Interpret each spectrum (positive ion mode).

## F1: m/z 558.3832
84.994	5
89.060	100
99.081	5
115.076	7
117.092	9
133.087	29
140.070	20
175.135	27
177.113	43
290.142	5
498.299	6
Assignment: Small ions: 117.092 C6H13O2+, 115.076 C6H11O2+, 89.060 C4H9O2+. Commonly read as 89.060 (polyethylene glycol unit), though other structures fit. No formula scored well. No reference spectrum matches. tR 3.5 min.

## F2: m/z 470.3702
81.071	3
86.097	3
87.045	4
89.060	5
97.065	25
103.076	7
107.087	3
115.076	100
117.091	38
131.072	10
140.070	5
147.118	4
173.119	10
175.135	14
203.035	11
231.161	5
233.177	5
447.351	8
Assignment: Likely formula C23H48O8 ([M+NH4]+, ion C23H52NO8+). This scan alone may not settle the call. (p = 0.74). tR 3.6 min.
Peak assignments: m/z 89.060 C4H9O2+ | m/z 97.065 C6H9O+ | m/z 103.076 C5H11O2+ | m/z 115.076 C6H11O2+ | m/z 117.091 C6H13O2+ | m/z 233.177 C12H25O4+
Chance of each structure for C23H48O8 [M+NH4]+: CCOCC(C)OCC(C)OCC(C)OCC(C)OCC(C)OCC(C)OCC(C)O: 26% | CCOC(C)COC(C)COC(C)COC(C)COC(C)COC(C)COC(C)CO: 7% | COCC(C)OCC(C)OCC(C)OCC(C)OCC(C)OCC(C)OCC(C)OC: 3% | other: 64%

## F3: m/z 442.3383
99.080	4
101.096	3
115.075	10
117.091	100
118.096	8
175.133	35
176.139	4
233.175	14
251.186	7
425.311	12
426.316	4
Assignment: Likely PPG (7), CC(O)COC(C)COC(C)COC(C)COC(C)COC(C)COC(C)CO (C21H44O8, [M+NH4]+). Class: Organooxygen compounds. (p = 0.76). tR 3.6 min.
Peak assignments: m/z 115.075 C6H11O2+ | m/z 117.091 C6H13O2+ | m/z 175.133 C9H19O3+ | m/z 233.175 C12H25O4+ | m/z 251.186 C12H27O5+ loss of C9H21NO3 | m/z 425.311 C21H45O8+ loss of NH3
Chance of each structure for C21H44O8 [M+NH4]+: PPG (7), CC(O)COC(C)COC(C)COC(C)COC(C)COC(C)COC(C)CO: 76% | CC(O)COCC(C)OCC(C)OCC(C)OCC(C)OCC(C)OCC(C)O: 4% | other: 20%

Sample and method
Organism or sample type: Zea mays
MS platform: Q-Exactive
Preparation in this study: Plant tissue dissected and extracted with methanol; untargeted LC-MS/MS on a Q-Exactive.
Material: corn plant tissue
Extract: methanol
Treatment: untreated control
Study: Corn-Bacillus Interaction V
MassIVE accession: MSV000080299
